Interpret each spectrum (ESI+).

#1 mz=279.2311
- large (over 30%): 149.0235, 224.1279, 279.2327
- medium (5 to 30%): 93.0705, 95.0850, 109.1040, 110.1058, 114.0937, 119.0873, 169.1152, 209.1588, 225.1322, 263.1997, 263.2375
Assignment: Composition C18H31O2+; not identified further. A better scan would help confirm this. Much of the strong signal is not assigned to this ion. RT 6.1 min.

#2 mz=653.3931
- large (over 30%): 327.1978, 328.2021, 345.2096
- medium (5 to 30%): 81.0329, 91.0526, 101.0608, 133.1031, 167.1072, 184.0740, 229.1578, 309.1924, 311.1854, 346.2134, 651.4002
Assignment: Ion formula probably C36H61O6S2+. A better scan would help confirm this. (p = 0.90). RT 6.1 min.
Fragment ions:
81.0329 C5H5O+
167.1072 C10H15O2+
184.0740 C9H12O4+•
229.1578 C16H21O+
309.1924 C15H33O2S2+
327.1978 C18H31O3S+
345.2096 C18H33O4S+

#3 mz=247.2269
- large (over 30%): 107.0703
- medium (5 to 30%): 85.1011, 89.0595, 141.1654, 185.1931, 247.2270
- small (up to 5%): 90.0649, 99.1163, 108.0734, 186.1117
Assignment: Ion C14H31O3+, likely [M+H]+ of C14H30O3; structure open. A better scan would help confirm this. (p = 0.75). RT 6.2 min.
Fragment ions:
85.1011 C6H13+
99.1163 C7H15+
107.0703 C4H11O3+
247.2270 C14H31O3+ precursor

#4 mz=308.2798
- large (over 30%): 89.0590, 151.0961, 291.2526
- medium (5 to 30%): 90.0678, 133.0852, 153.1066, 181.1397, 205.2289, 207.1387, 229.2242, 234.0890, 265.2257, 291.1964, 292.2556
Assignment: Ion formula probably C16H38NO4+. (p = 0.81). RT 6.2 min.
Possible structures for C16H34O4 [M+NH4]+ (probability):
2-[2-(2-decoxyethoxy)ethoxy]ethanol, CCCCCCCCCCOCCOCCOCCO: 26%
not listed: 74%
Fragment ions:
151.0961 C6H15O4+
291.2526 C16H35O4+

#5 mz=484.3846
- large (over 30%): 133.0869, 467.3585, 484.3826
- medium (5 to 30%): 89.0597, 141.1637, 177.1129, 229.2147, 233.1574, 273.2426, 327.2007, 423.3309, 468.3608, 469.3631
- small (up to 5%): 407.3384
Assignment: [M+NH4]+ of C24H50O8; a weak lead is CCCCCCCCCCOCCOCCOCCOCCOCCOCCOCCO or something close to it. Likely class: Organooxygen compounds. (p = 0.55). RT 6.3 min.
Possible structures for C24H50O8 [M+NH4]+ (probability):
CCCCCCCCCCOCCOCCOCCOCCOCCOCCOCCO: 55%
CC(C)CCCCCCCOCCOCCOCCOCCOCCOCCOCCO: 6%
not listed: 39%
Fragment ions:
89.0597 C4H9O2+
133.0869 C6H13O3+
141.1637 C10H21+
177.1129 C8H17O4+
229.2147 C14H29O2+
327.2007 C14H31O8+
407.3384 C22H47O6+
423.3309 C22H47O7+
467.3585 C24H51O8+
484.3826 C24H54NO8+ precursor

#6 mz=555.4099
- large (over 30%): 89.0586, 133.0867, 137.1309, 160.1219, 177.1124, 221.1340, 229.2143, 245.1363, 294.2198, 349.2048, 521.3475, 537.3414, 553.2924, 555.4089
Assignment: Composition C28H59O10+; not identified further. A better scan would help confirm this. RT 6.3 min.

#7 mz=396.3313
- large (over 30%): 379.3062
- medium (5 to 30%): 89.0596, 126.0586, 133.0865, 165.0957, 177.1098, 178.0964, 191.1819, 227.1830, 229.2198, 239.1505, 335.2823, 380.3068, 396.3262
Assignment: Ion formula probably C20H46NO6+. (p = 0.60). RT 6.3 min.
Possible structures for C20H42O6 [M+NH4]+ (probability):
2-[2-[2-[2-(2-decoxyethoxy)ethoxy]ethoxy]ethoxy]ethanol, CCCCCCCCCCOCCOCCOCCOCCOCCO: 38%
not listed: 62%
Fragment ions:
89.0596 C4H9O2+
133.0865 C6H13O3+
239.1505 C10H23O6+
379.3062 C20H43O6+

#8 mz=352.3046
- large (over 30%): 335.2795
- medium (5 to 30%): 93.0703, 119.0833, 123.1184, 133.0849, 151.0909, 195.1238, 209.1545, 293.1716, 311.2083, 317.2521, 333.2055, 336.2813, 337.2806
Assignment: Ion formula probably C18H42NO5+. A better scan would help confirm this. (p = 0.66). RT 6.3 min.
Possible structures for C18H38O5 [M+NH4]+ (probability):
2-[2-[2-(2-decoxyethoxy)ethoxy]ethoxy]ethanol, CCCCCCCCCCOCCOCCOCCOCCO: 24%
not listed: 76%
Fragment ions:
93.0703 C7H9+
195.1238 C8H19O5+
335.2795 C18H39O5+

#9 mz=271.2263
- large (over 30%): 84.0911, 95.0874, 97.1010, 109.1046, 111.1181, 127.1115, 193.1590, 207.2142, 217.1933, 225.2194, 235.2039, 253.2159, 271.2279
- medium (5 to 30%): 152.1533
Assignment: Composition C16H31O3+; not identified further. A better scan would help confirm this. RT 6.4 min.

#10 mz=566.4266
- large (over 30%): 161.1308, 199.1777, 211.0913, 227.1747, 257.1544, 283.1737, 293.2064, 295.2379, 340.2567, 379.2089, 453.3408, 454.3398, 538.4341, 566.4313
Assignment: Ion C30H56N5O5+, likely [M+H]+ of C30H55N5O5; structure open. Likely class: Carboxylic acids and derivatives. A better scan would help confirm this. (p = 0.87). RT 6.4 min.
Possible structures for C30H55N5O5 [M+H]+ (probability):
CC(C)CC1NC(=O)C(CC(C)C)NC(=O)C(CC(C)C)NC(=O)C(CC(C)C)NC(=O)C(CC(C)C)NC1=O: 15%
Viscumamide, CCC(C)C1NC(=O)C(CC(C)C)NC(=O)C(C(C)CC)NC(=O)C(CC(C)C)NC(=O)C(CC(C)C)NC1=O: 11%
Clavatustide C, CCC(C)C1NC(=O)C(CC(C)C)NC(=O)C(CC(C)C)NC(=O)C(CC(C)C)NC(=O)C(C(C)CC)NC1=O: 6%
Cyclo-(L-Ile-Leu-Leu-Leu-Leu), CCC(C)C1NC(=O)C(CC(C)C)NC(=O)C(CC(C)C)NC(=O)C(CC(C)C)NC(=O)C(CC(C)C)NC1=O: 5%
not listed: 63%
Fragment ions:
227.1747 C12H23N2O2+
257.1544 C17H21O2+
293.2064 C13H29N2O5+
295.2379 C17H31N2O2+
340.2567 C13H34N5O5+
379.2089 C19H29N3O5+•
453.3408 C24H45N4O4+
454.3398 C23H44N5O4+
538.4341 C29H56N5O4+
566.4313 C30H56N5O5+ precursor

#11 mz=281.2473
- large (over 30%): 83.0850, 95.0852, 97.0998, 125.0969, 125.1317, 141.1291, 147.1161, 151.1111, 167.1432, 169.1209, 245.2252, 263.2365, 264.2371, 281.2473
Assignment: Likely the lipid FA 18:2 (C18H32O2, [M+H]+). RT 6.4 min.

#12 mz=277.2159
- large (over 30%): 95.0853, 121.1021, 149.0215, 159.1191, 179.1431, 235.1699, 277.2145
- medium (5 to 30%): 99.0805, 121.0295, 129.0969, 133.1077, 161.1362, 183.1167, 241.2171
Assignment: Composition C16H30NaO2+; not identified further. This ion alone may not settle the call. RT 6.4 min.

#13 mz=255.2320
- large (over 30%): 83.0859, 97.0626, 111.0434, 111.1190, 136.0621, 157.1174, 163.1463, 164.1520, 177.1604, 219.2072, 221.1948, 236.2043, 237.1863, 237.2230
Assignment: Composition C16H31O2+; not identified further. Much of the strong signal is not assigned to this ion. RT 6.4 min.

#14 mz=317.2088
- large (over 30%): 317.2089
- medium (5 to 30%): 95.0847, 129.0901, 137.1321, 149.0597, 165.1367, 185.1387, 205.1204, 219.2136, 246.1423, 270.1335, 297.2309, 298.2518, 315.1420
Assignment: Composition C18H30NaO3+; not identified further. This ion alone may not settle the call. RT 6.4 min.

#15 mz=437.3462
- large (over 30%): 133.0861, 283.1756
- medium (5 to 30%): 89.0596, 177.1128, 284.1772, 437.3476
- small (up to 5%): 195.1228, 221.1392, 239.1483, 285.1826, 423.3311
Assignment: Ion C23H49O7+, likely [M+H]+ of C23H48O7; structure open. Likely class: Organooxygen compounds. (p = 0.80). RT 6.5 min.
Possible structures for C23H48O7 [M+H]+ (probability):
CCCCCCCCCC(C)OCCOCCOCCOCCOCCOCCO (in silico): 8%
CCCCCCC(CCCC)OCCOCCOCCOCCOCCOCCO: 6%
not listed: 86%
Fragment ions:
89.0596 C4H9O2+
133.0861 C6H13O3+
177.1128 C8H17O4+
195.1228 C8H19O5+
283.1756 C12H27O7+
437.3476 C23H49O7+ precursor

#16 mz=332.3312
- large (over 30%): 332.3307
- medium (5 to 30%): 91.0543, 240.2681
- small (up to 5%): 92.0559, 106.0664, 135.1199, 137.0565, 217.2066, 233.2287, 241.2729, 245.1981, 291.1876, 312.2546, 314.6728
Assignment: [M]+ of C23H42N; a weak lead is Benzyl-dimethyl-tetradecylammonium, CCCCCCCCCCCCCC[N+](C)(C)Cc1ccccc1 or something close to it. (p = 0.62). RT 6.5 min.
Possible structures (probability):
Benzyl-dimethyl-tetradecylammonium, CCCCCCCCCCCCCC[N+](C)(C)Cc1ccccc1 as [M]+: 62%
Piptamine(antibiotic), CCCCCCCCCCCCCCCN(C)Cc1ccccc1 as [M+H]+: 4%
N-benzylhexadecan-1-amine, CCCCCCCCCCCCCCCCNCc1ccccc1 as [M+H]+: 4%
not listed: 30%
Fragment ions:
91.0543 C7H7+
240.2681 C16H34N+
332.3307 C23H42N+ precursor

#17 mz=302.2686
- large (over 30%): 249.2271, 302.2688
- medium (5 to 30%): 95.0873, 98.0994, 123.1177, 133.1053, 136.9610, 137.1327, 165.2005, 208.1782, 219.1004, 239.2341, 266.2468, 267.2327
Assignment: Ion formula probably C17H36NO3+. Much of the strong signal is not assigned to this ion. RT 6.5 min.

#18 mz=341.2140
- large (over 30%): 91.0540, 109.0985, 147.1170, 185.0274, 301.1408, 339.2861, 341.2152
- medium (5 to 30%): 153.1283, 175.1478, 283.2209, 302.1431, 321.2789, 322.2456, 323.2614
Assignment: Fragments with one fitting formula: 153.1283 C10H17O+, 147.1170 C11H15+, 91.0540 C7H7+. Formula: undetermined. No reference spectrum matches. RT 6.5 min.

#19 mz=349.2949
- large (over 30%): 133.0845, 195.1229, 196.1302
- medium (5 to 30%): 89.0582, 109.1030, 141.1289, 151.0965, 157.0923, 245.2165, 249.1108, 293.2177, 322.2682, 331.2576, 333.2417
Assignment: Ion formula probably C19H41O5+. RT 6.6 min.

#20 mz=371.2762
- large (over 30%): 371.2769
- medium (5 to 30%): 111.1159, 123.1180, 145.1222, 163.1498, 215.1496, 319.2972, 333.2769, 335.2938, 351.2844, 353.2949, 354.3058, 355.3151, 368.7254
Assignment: Ion formula probably C19H40NaO5+. This ion alone may not settle the call. RT 6.6 min.

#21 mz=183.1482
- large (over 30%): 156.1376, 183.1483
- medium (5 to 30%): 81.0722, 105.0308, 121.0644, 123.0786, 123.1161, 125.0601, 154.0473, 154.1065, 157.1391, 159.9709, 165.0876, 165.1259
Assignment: Ion formula probably C10H19N2O+. A better scan would help confirm this. RT 6.6 min.

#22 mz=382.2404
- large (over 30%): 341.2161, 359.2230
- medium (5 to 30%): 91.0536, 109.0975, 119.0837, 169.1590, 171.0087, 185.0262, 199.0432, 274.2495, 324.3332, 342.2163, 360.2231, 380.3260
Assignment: Fragments with one fitting formula: 91.0536 C7H7+. Formula: undetermined. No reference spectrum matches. RT 6.6 min.

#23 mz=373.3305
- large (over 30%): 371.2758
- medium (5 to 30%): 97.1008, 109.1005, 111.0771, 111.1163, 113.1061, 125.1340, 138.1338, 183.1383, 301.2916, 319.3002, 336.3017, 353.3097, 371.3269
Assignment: Ion formula probably C22H45O4+. Much of the strong signal is not assigned to this ion. RT 6.6 min.

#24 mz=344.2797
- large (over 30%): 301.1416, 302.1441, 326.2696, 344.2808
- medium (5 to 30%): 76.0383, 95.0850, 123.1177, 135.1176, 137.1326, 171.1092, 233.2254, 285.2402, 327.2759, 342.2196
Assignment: Composition C19H38NO4+; not identified further. RT 6.6 min.

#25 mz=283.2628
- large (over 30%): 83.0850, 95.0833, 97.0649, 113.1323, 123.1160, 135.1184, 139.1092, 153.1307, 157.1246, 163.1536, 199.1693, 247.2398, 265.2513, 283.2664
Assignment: Composition C18H35O2+; not identified further. RT 6.8 min.

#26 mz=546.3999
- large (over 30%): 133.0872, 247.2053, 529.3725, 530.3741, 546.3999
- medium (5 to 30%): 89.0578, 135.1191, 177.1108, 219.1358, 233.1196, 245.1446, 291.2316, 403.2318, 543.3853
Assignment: Composition C29H56NO8+; not identified further. A better scan would help confirm this. RT 6.8 min.

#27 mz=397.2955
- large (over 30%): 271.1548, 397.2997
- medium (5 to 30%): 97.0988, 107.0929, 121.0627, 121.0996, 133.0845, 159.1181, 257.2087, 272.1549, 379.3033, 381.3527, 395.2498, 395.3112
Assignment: Ion formula probably C23H41O5+. A better scan would help confirm this. Much of the strong signal is not assigned to this ion. RT 6.8 min.

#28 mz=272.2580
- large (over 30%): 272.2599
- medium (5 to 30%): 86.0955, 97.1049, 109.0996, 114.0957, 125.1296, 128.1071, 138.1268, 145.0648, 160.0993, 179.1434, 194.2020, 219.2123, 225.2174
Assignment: Ion formula probably C16H34NO2+. RT 6.9 min.

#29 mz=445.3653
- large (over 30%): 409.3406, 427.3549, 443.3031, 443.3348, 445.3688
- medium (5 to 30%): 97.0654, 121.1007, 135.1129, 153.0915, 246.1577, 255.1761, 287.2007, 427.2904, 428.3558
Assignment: Neutral losses: H2O to 427.3549. Fragments with one fitting formula: 121.1007 C9H13+, 97.0654 C6H9O+. Formula: undetermined. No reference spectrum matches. RT 6.9 min.

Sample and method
Listed for the study as a whole: Homo sapiens, environmental samples
Acquired on: maXis
Preparation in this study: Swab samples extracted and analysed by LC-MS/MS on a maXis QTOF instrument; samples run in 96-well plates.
Sample metadata: material: house wall surface
Dataset: Amazon skin and environmental samples
